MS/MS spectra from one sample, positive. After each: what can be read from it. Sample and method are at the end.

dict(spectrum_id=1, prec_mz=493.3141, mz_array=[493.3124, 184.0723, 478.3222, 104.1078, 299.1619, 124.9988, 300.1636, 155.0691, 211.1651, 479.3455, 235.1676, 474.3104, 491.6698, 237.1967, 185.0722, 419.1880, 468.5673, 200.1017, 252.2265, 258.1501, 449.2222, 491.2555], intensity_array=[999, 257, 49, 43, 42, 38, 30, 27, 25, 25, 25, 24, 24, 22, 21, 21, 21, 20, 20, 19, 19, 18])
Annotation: Low-mass fragments fit 104.1078 C5H14NO+. Commonly read as 104.1078 (choline), though other structures fit. Retention time: 454 s.

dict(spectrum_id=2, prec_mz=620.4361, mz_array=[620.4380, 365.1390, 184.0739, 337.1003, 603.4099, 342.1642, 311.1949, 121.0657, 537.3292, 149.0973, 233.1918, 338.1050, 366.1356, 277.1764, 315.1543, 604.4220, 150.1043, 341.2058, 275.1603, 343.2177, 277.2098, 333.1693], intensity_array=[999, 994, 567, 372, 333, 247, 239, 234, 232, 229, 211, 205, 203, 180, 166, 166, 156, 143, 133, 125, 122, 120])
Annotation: Neutral losses: NH3 to 603.4099. Low-mass fragments fit 149.0973 C10H13O+. Retention time: 454 s.

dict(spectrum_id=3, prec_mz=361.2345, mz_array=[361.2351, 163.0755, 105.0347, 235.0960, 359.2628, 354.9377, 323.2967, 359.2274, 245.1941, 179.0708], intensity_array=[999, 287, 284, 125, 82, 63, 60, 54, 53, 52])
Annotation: Candidate ion formulas, none certain: C20H34NaO4+ (57% of fragment height); C22H33O4+ (57% of fragment height). Retention time: 455 s.

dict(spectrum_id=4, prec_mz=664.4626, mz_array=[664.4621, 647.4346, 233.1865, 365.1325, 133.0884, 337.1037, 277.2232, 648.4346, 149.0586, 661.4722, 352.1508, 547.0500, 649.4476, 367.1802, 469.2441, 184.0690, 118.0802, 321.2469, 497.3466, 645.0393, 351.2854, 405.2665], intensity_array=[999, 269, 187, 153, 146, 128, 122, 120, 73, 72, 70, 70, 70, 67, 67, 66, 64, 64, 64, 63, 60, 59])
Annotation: Best ion formula, uncertain: C34H66NO11+. Retention time: 458 s.

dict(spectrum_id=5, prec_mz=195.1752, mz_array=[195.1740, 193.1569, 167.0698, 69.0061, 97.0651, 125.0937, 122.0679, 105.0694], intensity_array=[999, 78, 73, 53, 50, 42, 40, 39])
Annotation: Composition C13H23O+; not identified further. A better scan would help confirm this. Retention time: 459 s.

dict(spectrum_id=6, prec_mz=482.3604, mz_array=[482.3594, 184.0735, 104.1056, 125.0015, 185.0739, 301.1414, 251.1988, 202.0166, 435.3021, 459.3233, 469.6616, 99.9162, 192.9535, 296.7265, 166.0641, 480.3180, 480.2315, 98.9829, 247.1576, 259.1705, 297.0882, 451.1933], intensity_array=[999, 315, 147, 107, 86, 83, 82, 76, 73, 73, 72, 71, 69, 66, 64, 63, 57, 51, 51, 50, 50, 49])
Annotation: Composition C24H53NO6P+; not identified further. A better scan would help confirm this. Retention time: 466 s.

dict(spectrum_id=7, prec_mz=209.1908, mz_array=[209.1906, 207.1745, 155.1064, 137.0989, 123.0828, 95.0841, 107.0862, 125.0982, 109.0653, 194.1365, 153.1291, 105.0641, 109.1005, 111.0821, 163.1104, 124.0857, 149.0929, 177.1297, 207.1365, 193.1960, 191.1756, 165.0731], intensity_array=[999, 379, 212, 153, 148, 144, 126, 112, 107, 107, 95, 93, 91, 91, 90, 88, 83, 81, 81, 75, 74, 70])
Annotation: Composition C14H25O+; not identified further. A better scan would help confirm this. Retention time: 467 s.

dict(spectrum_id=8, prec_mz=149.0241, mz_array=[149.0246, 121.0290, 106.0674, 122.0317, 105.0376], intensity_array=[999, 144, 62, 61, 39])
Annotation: Best ion formula, uncertain: C8H5O3+. Retention time: 477 s.

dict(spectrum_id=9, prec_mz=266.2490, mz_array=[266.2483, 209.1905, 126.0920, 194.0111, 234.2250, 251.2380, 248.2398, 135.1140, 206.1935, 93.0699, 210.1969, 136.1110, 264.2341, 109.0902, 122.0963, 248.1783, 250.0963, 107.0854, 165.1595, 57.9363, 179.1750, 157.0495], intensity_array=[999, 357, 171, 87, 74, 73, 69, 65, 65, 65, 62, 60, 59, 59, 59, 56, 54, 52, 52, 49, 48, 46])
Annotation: Best ion formula, uncertain: C17H32NO+. Retention time: 479 s.

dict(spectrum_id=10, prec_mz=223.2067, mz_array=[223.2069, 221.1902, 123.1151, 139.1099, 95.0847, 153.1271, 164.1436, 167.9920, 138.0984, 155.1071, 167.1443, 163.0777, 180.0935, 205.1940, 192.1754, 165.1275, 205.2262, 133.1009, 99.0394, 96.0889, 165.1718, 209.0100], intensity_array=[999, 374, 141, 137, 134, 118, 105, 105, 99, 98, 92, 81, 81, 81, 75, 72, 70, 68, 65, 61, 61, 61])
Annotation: Best ion formula, uncertain: C15H27O+. Retention time: 482 s.

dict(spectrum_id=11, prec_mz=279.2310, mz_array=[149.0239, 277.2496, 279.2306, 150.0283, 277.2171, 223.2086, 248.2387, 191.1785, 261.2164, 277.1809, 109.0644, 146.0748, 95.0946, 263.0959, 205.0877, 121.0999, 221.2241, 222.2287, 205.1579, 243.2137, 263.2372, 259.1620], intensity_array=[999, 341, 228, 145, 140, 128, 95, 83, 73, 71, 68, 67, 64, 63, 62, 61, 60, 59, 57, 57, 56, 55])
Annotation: Best ion formula, uncertain: C18H31O2+. Some main peaks are unassigned, so the spectrum may be mixed. Retention time: 493 s.

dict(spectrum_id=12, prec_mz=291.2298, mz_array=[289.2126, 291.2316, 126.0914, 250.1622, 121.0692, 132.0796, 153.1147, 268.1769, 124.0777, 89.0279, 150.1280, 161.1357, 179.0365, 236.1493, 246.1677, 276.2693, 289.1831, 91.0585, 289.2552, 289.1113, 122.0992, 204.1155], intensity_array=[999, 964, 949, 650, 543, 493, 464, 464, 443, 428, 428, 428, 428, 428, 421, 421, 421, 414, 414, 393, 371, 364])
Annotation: Best ion formula, uncertain: C19H31O2+. A better scan would help confirm this. Some main peaks are unassigned, so the spectrum may be mixed. Retention time: 499 s.

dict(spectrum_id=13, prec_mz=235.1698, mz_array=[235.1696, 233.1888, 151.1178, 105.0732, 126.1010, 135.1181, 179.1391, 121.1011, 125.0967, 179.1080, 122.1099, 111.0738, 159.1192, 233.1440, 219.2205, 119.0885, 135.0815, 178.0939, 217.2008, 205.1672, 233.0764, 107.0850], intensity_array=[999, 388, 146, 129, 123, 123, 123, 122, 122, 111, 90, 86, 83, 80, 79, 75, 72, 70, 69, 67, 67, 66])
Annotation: Best ion formula, uncertain: C15H23O2+. Retention time: 500 s.

dict(spectrum_id=14, prec_mz=239.2015, mz_array=[239.2016, 183.1372, 237.1827, 109.0656, 237.2239, 184.1407, 123.1175, 147.1117, 109.1018, 177.1601, 91.0566, 165.1278, 105.0710, 137.1312, 119.0871, 141.0897, 196.2050, 221.1888, 106.0736, 163.1448, 237.1389, 135.1178], intensity_array=[999, 387, 98, 88, 60, 45, 37, 33, 31, 30, 30, 30, 29, 28, 28, 27, 27, 27, 26, 26, 25, 23], ion=["precursor", "C11H19O2+", "", "C7H9O+", "", "", "C9H15+", "", "C8H13+", "", "", "C11H17O+", "C8H9+", "", "C9H11+", "", "", "C15H25O+", "", "", "", "C10H15+"])
Annotation: Composition C15H27O2+; not identified further. A better scan would help confirm this. Confidence 0.97. Retention time: 502 s.

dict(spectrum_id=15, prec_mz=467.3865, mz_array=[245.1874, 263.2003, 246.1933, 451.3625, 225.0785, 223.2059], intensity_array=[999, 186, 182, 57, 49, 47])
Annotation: Candidate ion formulas, none certain: C27H51N2O4+ (65% of fragment height). Retention time: 504 s.

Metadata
Organism or sample type: Tunicata
Mass spectrometer: Bruker Maxis qTOF
Preparation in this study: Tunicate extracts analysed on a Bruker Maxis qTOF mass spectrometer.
Run details: material: tunicate extract; setting: South Africa marine collection; method: Bruker Maxis qTOF
Project: South African Tunicate Collection
MassIVE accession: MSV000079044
